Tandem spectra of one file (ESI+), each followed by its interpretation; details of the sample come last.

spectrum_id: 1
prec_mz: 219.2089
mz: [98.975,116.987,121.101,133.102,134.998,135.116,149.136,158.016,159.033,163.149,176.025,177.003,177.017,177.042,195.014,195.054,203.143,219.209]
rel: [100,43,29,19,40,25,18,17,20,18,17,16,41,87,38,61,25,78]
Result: Low-mass fragments fit 135.116 C10H15+, 121.101 C9H13+. RT = 10.9 min

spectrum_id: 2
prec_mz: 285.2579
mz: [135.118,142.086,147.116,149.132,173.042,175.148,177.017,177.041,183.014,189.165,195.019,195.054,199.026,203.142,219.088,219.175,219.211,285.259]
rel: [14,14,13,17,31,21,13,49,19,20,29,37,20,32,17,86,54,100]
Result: Low-mass fragments fit 149.132 C11H17+. RT = 10.9 min

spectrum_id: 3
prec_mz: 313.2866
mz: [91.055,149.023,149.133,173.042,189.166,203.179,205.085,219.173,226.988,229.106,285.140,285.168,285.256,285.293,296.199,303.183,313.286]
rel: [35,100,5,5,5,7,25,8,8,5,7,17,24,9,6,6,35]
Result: Mass differences fit C2H4 to 285.256. Low-mass fragments fit 149.133 C11H17+. RT = 10.9 min

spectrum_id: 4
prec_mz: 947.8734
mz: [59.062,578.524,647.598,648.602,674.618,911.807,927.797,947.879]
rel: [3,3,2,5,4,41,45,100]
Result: The ion is C59H115N2O6+. Another ion of the same compound would help confirm this. RT = 11.0 min

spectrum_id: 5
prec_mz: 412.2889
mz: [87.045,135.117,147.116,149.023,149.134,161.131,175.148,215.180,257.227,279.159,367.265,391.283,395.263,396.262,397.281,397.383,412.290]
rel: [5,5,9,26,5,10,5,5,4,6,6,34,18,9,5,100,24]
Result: Mass differences fit NH3 to 395.263. Low-mass fragments fit 161.131 C12H17+, 135.117 C10H15+. RT = 11.2 min

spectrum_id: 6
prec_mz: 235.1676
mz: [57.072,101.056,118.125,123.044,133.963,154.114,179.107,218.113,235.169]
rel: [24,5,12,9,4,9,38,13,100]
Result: [M+H]+ of C15H22O2; best candidate, uncertain: 3,5-Ditert-butyl-4-hydroxybenzaldehyde, CC(C)(C)c1cc(C=O)cc(C(C)(C)C)c1O. RT = 11.2 min

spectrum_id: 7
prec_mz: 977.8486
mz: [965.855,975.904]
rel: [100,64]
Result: Tentative composition C64H113O6+. RT = 11.2 min

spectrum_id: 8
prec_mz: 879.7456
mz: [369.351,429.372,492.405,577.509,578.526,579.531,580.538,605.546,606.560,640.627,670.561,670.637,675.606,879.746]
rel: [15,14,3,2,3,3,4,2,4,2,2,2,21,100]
annotation: ["C27H45+","C29H49O2+",null,null,null,null,null,"C39H73O4+",null,null,null,null,"C47H79O2+","C57H99O6+ precursor"]
Result: Tentative composition C57H99O6+. RT = 11.3 min

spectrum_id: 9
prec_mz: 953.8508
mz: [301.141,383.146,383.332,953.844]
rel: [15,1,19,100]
annotation: [null,null,"C27H43O+","C60H114NaO6+ precursor"]
Result: Tentative composition C60H114NaO6+. RT = 11.4 min

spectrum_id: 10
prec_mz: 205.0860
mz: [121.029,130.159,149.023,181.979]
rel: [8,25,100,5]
annotation: ["C7H5O2+ loss of C5H8O",null,"C8H5O3+ loss of C4H8",null]
Result: [M+H-H2O]+ of C12H14O4; probably Monobutyl phthalate, CCCCOC(=O)c1ccccc1C(=O)O or a near isomer. RT = 11.4 min.
Candidates for C12H14O4 [M+H-H2O]+, with the chance of each: Monobutyl phthalate, CCCCOC(=O)c1ccccc1C(=O)O 0.38 | not listed 0.62

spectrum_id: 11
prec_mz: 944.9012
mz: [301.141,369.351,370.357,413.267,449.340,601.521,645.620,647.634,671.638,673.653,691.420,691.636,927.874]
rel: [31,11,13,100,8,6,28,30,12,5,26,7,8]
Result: Tentative composition C61H118NO5+. RT = 11.5 min

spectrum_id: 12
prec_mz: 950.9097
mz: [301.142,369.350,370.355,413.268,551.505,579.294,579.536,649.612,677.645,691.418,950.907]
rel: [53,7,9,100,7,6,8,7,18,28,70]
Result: The ion is C60H120NO6+. RT = 11.6 min

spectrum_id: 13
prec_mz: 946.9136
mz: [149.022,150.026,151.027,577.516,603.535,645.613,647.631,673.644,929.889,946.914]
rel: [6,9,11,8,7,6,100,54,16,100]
annotation: [null,null,null,"C37H69O4+",null,null,"C43H83O3+",null,"C61H117O5+ loss of NH3","C61H120NO5+ precursor"]
Result: The ion is C61H120NO5+. Class: Glycerolipids. A better scan would help confirm this. RT = 11.7 min

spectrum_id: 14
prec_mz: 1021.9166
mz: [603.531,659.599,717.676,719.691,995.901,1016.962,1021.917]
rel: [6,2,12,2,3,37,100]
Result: Tentative composition C67H121O6+. RT = 11.8 min

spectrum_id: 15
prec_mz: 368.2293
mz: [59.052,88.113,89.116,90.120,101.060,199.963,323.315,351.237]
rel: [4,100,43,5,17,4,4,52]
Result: Low-mass fragments fit 101.060 C5H9O2+, 88.113 C5H14N+. RT = 12.1 min

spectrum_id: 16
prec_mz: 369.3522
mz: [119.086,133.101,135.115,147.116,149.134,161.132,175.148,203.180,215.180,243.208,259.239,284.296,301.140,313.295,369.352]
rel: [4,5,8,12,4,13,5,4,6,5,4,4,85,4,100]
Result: The ion is C27H45+. A better scan would help confirm this. RT = 12.7 min

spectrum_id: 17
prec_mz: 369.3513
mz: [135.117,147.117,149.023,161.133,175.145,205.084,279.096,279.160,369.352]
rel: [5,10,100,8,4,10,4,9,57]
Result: Low-mass fragments fit 161.133 C12H17+, 147.117 C11H15+. RT = 18.3 min

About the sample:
Sample metadata: method: QTOF positive mode; run type: pooled QC
Data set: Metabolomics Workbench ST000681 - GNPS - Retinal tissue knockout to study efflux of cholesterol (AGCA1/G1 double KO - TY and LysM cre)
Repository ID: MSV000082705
